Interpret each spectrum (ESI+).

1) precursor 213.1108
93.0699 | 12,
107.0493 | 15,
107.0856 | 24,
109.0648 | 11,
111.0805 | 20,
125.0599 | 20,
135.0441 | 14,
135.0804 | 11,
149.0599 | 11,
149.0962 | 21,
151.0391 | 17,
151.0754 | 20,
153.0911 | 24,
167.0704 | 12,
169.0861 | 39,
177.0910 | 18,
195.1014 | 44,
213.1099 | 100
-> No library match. Formula: undetermined. Neutral losses: H2O to 195.1014, 2 H2O to 177.0910. Fragments with one fitting formula: 125.0599 C7H9O2+, 107.0856 C8H11+, 107.0493 C7H7O+, 93.0699 C7H9+. Eluted at 1.3 min.

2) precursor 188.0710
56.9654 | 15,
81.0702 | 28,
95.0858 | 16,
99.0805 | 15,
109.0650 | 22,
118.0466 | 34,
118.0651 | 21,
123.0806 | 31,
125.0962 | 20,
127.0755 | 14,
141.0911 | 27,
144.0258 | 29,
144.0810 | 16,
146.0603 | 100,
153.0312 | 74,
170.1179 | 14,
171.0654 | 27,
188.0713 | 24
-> Ion formula probably C11H10NO2+. Eluted at 1.0 min.

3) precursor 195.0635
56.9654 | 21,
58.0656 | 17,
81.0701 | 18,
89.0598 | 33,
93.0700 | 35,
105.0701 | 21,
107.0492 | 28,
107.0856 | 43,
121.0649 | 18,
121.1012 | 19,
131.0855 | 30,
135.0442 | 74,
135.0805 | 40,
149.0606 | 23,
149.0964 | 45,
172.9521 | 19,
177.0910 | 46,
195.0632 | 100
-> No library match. Formula: undetermined. Fragments with one fitting formula: 121.0649 C8H9O+, 107.0856 C8H11+, 105.0701 C8H9+, 93.0700 C7H9+, 89.0598 C4H9O2+, 81.0701 C6H9+, 58.0656 C3H8N+. Commonly read as 89.0598 (polyethylene glycol unit), though other structures fit. Eluted at 1.2 min.

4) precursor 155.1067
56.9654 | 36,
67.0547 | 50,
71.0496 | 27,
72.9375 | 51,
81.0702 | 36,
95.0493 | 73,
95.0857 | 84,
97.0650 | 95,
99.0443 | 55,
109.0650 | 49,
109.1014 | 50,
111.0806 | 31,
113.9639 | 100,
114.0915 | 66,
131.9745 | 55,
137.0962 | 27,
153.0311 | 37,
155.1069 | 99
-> C9H15O2+; most likely C9H14O2 as [M+H]+. No structure assigned. Estimated probability 0.93. Eluted at 1.0 min.
Structure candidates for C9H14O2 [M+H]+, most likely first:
- 4-methyloct-3-ene-2,7-dione, CC(=O)C=C(C)CCC(C)=O, p=6%
- 3-methyloct-3-ene-2,7-dione, CC(=O)CCC=C(C)C(C)=O, p=6%
- not listed, p=88%
Peaks:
- m/z 155.1069 C9H15O2+ precursor
- m/z 137.0962 C9H13O+
- m/z 111.0806 C7H11O+
- m/z 109.1014 C8H13+
- m/z 109.0650 C7H9O+
- m/z 99.0443 C5H7O2+
- m/z 97.0650 C6H9O+
- m/z 95.0857 C7H11+
- m/z 95.0493 C6H7O+
- m/z 81.0702 C6H9+
- m/z 71.0496 C4H7O+
- m/z 67.0547 C5H7+

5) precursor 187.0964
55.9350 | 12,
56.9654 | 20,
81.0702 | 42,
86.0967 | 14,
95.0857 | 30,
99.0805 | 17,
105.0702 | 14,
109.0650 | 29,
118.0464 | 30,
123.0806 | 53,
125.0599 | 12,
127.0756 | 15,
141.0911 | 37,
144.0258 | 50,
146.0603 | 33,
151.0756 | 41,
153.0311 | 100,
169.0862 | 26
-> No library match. Formula: undetermined. Neutral losses: H2O to 169.0862, 2 H2O to 151.0756, CH2O2 to 141.0911, C2H4O2 to 127.0756. Fragments with one fitting formula: 127.0756 C7H11O2+, 125.0599 C7H9O2+, 109.0650 C7H9O+, 95.0857 C7H11+, 81.0702 C6H9+. Eluted at 1.0 min.

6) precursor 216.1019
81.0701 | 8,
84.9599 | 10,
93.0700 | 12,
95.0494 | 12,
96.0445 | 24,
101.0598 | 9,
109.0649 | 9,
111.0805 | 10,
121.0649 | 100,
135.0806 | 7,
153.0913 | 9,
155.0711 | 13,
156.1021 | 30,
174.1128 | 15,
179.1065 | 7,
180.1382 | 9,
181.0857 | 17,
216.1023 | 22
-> C13H14NO2+; most likely C13H13NO2 as [M+H]+. No structure assigned. Estimated probability 0.72. Eluted at 1.1 min.
Peaks:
- m/z 216.1023 C13H14NO2+ precursor
- m/z 135.0806 C9H11O+
- m/z 121.0649 C8H9O+
- m/z 111.0805 C7H11O+
- m/z 109.0649 C7H9O+
- m/z 101.0598 C5H9O2+
- m/z 96.0445 C5H6NO+
- m/z 95.0494 C6H7O+
- m/z 93.0700 C7H9+
- m/z 81.0701 C6H9+

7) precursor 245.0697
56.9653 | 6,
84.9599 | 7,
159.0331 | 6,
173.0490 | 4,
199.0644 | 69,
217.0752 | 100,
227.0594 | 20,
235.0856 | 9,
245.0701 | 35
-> Reads as metal adduct ion. Estimated probability 0.85. Eluted at 1.0 min.

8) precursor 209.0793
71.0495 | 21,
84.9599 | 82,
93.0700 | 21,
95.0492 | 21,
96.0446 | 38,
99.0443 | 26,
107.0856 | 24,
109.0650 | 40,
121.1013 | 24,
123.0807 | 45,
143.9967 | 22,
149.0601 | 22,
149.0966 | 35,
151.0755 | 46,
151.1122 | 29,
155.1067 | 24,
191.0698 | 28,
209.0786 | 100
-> Ion formula probably C9H14NaO4+. This ion alone may not settle the call. Estimated probability 0.75. Eluted at 1.2 min.
Peaks:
- m/z 209.0786 C9H14NaO4+ precursor
- m/z 151.0755 C9H11O2+
- m/z 149.0601 C9H9O2+
- m/z 109.0650 C7H9O+
- m/z 107.0856 C8H11+
- m/z 99.0443 C5H7O2+
- m/z 95.0492 C6H7O+
- m/z 93.0700 C7H9+
- m/z 71.0495 C4H7O+

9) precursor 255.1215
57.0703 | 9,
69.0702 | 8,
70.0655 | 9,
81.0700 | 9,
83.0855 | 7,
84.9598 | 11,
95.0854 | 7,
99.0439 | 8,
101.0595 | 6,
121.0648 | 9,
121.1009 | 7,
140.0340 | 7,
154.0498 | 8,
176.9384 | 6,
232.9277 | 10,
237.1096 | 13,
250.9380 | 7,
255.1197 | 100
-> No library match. Formula: undetermined. Fragments with one fitting formula: 95.0854 C7H11+, 83.0855 C6H11+, 81.0700 C6H9+, 70.0655 C4H8N+, 69.0702 C5H9+, 57.0703 C4H9+. Commonly read as 70.0655 (proline immonium), though other structures fit. Eluted at 1.3 min.

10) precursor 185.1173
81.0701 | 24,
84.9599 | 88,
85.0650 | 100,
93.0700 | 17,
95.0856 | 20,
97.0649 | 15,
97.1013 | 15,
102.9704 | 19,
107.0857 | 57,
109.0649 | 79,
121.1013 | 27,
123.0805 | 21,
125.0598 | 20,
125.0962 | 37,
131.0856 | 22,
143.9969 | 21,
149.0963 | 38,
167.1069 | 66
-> C10H17O3+; most likely C10H16O3 as [M+H]+. No structure assigned. Estimated probability 0.85. Eluted at 1.3 min.
Peaks:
- m/z 167.1069 C10H15O2+
- m/z 149.0963 C10H13O+
- m/z 131.0856 C10H11+
- m/z 125.0598 C7H9O2+
- m/z 109.0649 C7H9O+
- m/z 107.0857 C8H11+
- m/z 97.1013 C7H13+
- m/z 97.0649 C6H9O+
- m/z 95.0856 C7H11+
- m/z 93.0700 C7H9+
- m/z 85.0650 C5H9O+
- m/z 81.0701 C6H9+

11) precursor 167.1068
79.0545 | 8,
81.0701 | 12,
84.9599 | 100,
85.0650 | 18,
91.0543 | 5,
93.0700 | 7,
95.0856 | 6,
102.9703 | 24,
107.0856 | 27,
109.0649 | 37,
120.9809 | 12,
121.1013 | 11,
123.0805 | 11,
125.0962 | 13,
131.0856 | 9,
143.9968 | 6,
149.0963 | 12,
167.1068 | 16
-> C10H15O2+; most likely C10H14O2 as [M+H]+. No structure assigned. Estimated probability 0.84. Eluted at 1.3 min.
Peaks:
- m/z 167.1068 C10H15O2+ precursor
- m/z 149.0963 C10H13O+
- m/z 131.0856 C10H11+
- m/z 109.0649 C7H9O+
- m/z 107.0856 C8H11+
- m/z 95.0856 C7H11+
- m/z 93.0700 C7H9+
- m/z 91.0543 C7H7+
- m/z 85.0650 C5H9O+
- m/z 81.0701 C6H9+
- m/z 79.0545 C6H7+

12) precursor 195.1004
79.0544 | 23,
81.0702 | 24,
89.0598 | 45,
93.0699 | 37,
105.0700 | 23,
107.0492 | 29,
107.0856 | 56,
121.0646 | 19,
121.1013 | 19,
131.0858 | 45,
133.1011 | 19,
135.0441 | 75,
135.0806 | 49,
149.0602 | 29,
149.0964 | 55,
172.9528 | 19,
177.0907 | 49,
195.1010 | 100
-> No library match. Formula: undetermined. Neutral losses: H2O to 177.0907, C2H4O2 to 135.0806. Fragments with one fitting formula: 149.0964 C10H13O+, 135.0806 C9H11O+, 131.0858 C10H11+, 107.0856 C8H11+, 105.0700 C8H9+, 93.0699 C7H9+, 89.0598 C4H9O2+, 81.0702 C6H9+, 79.0544 C6H7+. Commonly read as 89.0598 (polyethylene glycol unit), though other structures fit. Eluted at 1.3 min.

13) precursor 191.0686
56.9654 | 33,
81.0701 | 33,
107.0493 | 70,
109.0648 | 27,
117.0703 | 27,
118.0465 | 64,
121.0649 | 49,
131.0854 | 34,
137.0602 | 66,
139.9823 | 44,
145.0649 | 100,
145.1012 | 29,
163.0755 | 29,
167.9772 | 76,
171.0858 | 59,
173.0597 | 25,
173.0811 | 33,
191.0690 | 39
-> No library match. Formula: undetermined. Fragments with one fitting formula: 131.0854 C10H11+, 107.0493 C7H7O+, 81.0701 C6H9+. Eluted at 1.1 min.

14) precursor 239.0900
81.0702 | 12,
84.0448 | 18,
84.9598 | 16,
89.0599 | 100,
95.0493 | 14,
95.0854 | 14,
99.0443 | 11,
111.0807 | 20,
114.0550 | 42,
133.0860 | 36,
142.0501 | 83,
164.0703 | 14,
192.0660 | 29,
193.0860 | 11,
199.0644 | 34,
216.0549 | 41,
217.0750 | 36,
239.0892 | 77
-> Ion formula probably C10H16NaO5+. This scan alone may not settle the call. Eluted at 1.0 min.

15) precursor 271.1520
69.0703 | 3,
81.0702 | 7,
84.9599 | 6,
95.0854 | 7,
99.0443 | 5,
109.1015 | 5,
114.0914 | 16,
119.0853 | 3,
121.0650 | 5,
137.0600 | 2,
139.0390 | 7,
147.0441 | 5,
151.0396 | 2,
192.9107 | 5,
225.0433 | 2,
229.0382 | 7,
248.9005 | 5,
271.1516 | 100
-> Ion formula probably C12H24NaO5+. Estimated probability 0.80. Eluted at 1.2 min.
Peaks:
- m/z 271.1516 C12H24NaO5+ precursor
- m/z 137.0600 C8H9O2+
- m/z 121.0650 C8H9O+
- m/z 119.0853 C9H11+
- m/z 109.1015 C8H13+
- m/z 99.0443 C5H7O2+
- m/z 95.0854 C7H11+
- m/z 81.0702 C6H9+
- m/z 69.0703 C5H9+

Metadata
Organism or sample type: Homo sapiens
Instrument: Q Exactive
Study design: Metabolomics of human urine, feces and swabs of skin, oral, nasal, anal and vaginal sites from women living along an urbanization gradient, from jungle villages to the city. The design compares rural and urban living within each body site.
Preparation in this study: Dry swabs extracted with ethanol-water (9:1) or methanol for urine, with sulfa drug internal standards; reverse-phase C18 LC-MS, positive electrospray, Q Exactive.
Sample: material: feces; clinical group: healthy; extract: ethanol-water (9:1); method: C18 positive ESI, Q Exactive
Title: Amerindians UrbanizationGradient
